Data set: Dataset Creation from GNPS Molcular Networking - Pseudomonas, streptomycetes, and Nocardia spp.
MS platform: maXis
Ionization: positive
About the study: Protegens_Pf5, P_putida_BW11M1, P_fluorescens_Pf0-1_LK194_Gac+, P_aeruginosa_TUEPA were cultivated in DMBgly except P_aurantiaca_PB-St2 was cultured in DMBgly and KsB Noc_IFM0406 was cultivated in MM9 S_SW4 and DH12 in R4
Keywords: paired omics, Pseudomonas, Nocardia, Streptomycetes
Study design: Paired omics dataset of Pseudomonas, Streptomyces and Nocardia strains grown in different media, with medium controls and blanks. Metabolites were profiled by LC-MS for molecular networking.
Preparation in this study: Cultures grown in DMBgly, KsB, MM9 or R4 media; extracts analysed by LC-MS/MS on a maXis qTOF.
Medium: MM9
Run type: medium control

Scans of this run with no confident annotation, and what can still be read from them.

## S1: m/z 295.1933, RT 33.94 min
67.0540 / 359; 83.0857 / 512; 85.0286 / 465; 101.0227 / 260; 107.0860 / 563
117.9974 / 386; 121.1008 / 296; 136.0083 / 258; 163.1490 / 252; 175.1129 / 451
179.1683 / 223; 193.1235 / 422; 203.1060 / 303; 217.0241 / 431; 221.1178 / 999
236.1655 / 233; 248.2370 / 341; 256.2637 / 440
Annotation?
Mass differences fit C5H8O4 to 163.1490. Low-mass fragments fit 163.1490 C12H19+, 121.1008 C9H13+, 107.0860 C8H11+, 85.0286 C4H5O2+, 83.0857 C6H11+, 67.0540 C5H7+.

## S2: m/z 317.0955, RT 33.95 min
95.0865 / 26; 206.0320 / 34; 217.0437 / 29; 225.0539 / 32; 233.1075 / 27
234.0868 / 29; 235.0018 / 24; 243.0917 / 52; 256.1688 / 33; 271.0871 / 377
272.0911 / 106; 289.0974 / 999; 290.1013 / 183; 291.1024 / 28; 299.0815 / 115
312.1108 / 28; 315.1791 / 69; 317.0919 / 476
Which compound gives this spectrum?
Mass differences fit H2O to 299.0815, CO to 289.0974, CH2O2 to 271.0871. Formula candidates: C19H13N2O3+ (score 0.88, explains 47%). If right, neutral C19H12N2O3, [M+H]+. If C19H13N2O3+: peaks explained: 299.0815 C19H11N2O2+, 289.0974 C18H13N2O2+, 271.0871 C18H11N2O+, 243.0917 C17H11N2+.

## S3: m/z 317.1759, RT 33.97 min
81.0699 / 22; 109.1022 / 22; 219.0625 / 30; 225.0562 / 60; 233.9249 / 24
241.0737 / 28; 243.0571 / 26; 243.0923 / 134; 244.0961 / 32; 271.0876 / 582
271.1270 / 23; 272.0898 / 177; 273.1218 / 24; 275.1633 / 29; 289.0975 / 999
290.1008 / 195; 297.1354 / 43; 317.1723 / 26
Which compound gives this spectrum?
Composition C17H26NaO4+; not identified further. Another ion of the same compound would help confirm this. Some main peaks are unassigned, so the spectrum may be mixed.

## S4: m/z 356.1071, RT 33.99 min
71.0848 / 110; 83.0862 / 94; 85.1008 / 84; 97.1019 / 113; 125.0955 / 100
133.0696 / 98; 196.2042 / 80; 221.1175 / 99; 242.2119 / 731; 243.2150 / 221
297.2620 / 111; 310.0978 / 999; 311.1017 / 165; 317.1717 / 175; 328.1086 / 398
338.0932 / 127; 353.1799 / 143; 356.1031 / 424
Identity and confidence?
Tentative composition C21H14N3O3+.

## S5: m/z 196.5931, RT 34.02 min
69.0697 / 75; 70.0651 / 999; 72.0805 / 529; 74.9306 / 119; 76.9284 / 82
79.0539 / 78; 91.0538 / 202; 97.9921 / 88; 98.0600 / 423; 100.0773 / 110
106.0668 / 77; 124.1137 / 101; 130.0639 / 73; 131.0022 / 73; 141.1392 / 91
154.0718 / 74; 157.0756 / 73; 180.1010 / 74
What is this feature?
No annotation.

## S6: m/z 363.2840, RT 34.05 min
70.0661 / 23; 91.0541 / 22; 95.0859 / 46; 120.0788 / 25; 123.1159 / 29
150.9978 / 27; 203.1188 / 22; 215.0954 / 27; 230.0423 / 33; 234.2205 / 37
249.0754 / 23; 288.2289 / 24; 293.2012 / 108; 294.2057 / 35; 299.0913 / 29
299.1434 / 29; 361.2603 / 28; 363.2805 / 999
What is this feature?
Low-mass fragments fit 95.0859 C7H11+, 91.0541 C7H7+. Often a marker: 91.0541 (benzyl or tropylium); isomers are possible.

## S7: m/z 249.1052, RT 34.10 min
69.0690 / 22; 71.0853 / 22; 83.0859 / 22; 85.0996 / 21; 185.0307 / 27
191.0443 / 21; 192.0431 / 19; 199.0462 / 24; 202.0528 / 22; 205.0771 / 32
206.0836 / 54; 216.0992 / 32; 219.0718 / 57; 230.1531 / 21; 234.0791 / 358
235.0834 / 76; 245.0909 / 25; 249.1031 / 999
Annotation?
Low-mass fragments fit 83.0859 C6H11+, 71.0853 C5H11+. Formula candidates: C16H13N2O+ (score 0.49, explains 34%).

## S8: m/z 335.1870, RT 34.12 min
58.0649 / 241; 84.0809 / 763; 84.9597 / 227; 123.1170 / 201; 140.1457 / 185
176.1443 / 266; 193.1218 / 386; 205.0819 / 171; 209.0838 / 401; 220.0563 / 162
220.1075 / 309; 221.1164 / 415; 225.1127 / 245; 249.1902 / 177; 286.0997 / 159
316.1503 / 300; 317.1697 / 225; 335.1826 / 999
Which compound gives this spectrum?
Low-mass fragments fit 123.1170 C9H15+, 84.0809 C5H10N+, 58.0649 C3H8N+. Often a marker: 84.0809 (lysine or pipecolate immonium); isomers are possible.

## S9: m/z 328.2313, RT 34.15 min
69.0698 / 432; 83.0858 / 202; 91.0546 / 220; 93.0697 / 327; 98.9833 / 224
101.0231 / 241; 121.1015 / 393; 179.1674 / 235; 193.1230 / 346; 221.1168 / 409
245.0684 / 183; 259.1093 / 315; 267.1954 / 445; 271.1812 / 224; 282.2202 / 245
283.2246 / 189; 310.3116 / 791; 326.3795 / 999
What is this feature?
Low-mass fragments fit 121.1015 C9H13+, 101.0231 C4H5O3+, 93.0697 C7H9+, 91.0546 C7H7+, 83.0858 C6H11+, 69.0698 C5H9+. Often a marker: 91.0546 (benzyl or tropylium); isomers are possible.

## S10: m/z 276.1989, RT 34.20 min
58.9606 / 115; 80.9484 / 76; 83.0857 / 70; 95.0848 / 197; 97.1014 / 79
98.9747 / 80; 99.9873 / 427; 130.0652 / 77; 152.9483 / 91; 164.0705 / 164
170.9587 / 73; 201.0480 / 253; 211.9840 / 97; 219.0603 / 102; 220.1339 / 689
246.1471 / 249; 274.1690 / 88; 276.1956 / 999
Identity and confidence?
C17H26NO2+; most likely C17H25NO2 as [M+H]+. No structure assigned.

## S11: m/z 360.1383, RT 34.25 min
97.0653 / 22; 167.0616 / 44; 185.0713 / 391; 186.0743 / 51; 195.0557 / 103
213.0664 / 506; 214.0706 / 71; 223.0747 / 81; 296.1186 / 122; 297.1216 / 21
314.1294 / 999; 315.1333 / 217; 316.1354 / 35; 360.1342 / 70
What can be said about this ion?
Likely O=C(NC(Cc1ccccc1)C(=O)O)c1nccc2c1[nH]c1ccccc12 (C21H17N3O3, [M+H]+).
Chance of each structure for C21H17N3O3 [M+H]+: O=C(NC(Cc1ccccc1)C(=O)O)c1nccc2c1[nH]c1ccccc12: 72%; not listed: 28%
Fragment ions: 185.0713: C11H9N2O+; 195.0557: C12H7N2O+ (piece *C(=O)c1nccc2c1[nH]c1ccccc12); 213.0664: C12H9N2O2+; 296.1186: C20H14N3+ loss of CH2O2 + H2O; 314.1294: C20H16N3O+ loss of CH2O2; 360.1342: C21H18N3O3+ (precursor)

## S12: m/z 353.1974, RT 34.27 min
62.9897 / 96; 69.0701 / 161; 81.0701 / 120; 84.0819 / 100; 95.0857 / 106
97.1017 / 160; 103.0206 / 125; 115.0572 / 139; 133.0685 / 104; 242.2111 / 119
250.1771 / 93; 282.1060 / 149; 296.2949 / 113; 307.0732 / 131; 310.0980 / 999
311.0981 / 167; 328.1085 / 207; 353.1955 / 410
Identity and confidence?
Low-mass fragments fit 97.1017 C7H13+, 95.0857 C7H11+, 81.0701 C6H9+, 69.0701 C5H9+.

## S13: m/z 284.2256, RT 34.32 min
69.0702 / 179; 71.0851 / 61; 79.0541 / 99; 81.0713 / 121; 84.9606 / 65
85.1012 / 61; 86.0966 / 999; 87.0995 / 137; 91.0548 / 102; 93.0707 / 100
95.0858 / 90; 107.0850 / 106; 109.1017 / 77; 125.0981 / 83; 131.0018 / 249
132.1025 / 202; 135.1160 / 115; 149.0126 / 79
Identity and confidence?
C16H30NO3+; most likely C16H29NO3 as [M+H]+. No structure assigned.
Fragment ions: 69.0702: C5H9+; 71.0851: C5H11+; 79.0541: C6H7+; 85.1012: C6H13+; 86.0966: C5H12N+; 91.0548: C7H7+; 93.0707: C7H9+; 95.0858: C7H11+; 107.0850: C8H11+; 109.1017: C8H13+; 132.1025: C6H14NO2+; 135.1160: C10H15+

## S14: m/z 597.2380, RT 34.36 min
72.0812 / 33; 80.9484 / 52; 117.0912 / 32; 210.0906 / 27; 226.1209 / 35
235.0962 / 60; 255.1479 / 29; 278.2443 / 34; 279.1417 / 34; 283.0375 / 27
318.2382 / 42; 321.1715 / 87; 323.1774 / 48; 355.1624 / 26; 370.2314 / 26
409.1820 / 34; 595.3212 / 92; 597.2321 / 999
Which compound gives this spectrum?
Low-mass fragments fit 117.0912 C6H13O2+, 72.0812 C4H10N+.

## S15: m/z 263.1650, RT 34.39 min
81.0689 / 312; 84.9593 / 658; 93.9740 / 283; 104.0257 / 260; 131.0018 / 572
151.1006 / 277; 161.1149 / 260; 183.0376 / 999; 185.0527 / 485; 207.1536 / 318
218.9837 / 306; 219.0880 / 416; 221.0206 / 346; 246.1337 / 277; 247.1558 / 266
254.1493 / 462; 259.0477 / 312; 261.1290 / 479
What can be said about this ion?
Not annotated.
